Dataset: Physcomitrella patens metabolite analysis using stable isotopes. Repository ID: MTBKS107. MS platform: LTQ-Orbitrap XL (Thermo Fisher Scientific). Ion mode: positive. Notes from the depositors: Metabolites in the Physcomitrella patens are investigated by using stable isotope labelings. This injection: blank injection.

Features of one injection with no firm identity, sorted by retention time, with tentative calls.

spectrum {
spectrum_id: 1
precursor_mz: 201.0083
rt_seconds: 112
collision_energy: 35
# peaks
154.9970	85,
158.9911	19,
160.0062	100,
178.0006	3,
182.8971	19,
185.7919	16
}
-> Likely inorganic or metal-containing ion. This scan alone may not settle the call. (p = 0.78)

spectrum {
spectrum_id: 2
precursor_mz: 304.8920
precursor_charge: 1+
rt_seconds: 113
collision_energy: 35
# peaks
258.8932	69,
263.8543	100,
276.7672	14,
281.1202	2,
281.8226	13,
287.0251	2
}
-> Likely inorganic or metal-containing ion. (p = 0.65)

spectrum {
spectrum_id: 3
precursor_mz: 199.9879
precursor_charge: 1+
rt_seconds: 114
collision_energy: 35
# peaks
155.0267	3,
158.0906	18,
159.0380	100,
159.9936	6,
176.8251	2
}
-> Likely inorganic or metal-containing ion. This scan alone may not settle the call. (p = 0.78)

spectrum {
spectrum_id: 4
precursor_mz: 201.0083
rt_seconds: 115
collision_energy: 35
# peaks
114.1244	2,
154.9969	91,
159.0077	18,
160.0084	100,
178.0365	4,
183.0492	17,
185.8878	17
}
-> Likely inorganic or metal-containing ion. This scan alone may not settle the call. (p = 0.78)

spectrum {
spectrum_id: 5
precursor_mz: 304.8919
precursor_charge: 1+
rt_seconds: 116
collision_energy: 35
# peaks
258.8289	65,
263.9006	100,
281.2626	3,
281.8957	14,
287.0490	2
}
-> Likely inorganic or metal-containing ion. (p = 0.65)

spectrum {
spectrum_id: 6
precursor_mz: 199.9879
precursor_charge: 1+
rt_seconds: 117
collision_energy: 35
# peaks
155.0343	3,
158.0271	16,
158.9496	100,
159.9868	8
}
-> Likely inorganic or metal-containing ion. (p = 0.65)

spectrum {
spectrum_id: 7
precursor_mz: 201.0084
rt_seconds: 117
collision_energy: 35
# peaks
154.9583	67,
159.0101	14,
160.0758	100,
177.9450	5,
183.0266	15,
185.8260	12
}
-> Likely inorganic or metal-containing ion. This scan alone may not settle the call. (p = 0.78)

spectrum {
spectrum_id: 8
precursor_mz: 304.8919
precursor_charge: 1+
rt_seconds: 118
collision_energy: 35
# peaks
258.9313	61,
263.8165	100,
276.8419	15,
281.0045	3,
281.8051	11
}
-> Likely inorganic or metal-containing ion. (p = 0.65)

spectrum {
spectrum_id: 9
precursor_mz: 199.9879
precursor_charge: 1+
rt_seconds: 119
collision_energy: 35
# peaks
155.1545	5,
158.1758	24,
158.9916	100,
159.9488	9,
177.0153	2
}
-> Likely inorganic or metal-containing ion. This scan alone may not settle the call. (p = 0.78)

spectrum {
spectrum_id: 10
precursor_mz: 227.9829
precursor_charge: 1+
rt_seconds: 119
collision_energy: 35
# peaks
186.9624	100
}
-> Likely inorganic or metal-containing ion. (p = 0.65)

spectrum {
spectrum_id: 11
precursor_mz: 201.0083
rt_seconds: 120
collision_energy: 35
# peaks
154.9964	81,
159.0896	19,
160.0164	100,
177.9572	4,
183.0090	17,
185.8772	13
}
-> Likely inorganic or metal-containing ion. This scan alone may not settle the call. (p = 0.78)

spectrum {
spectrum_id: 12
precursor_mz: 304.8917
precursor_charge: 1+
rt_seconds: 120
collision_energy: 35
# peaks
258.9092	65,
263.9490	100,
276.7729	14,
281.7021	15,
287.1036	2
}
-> Likely inorganic or metal-containing ion. (p = 0.65)

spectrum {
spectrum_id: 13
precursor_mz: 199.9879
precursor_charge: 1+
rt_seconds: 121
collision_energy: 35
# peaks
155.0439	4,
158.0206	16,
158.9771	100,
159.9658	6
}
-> Likely inorganic or metal-containing ion. (p = 0.65)

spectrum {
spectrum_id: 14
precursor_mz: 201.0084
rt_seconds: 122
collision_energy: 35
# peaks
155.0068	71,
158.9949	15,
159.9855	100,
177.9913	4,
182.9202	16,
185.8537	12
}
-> Likely inorganic or metal-containing ion. This scan alone may not settle the call. (p = 0.78)

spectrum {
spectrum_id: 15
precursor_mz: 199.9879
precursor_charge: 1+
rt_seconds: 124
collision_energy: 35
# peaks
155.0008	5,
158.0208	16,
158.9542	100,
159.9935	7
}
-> Likely inorganic or metal-containing ion. This scan alone may not settle the call. (p = 0.78)

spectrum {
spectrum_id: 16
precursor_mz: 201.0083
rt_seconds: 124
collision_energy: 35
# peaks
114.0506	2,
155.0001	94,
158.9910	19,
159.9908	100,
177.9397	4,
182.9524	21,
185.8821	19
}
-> Likely inorganic or metal-containing ion. This scan alone may not settle the call. (p = 0.78)
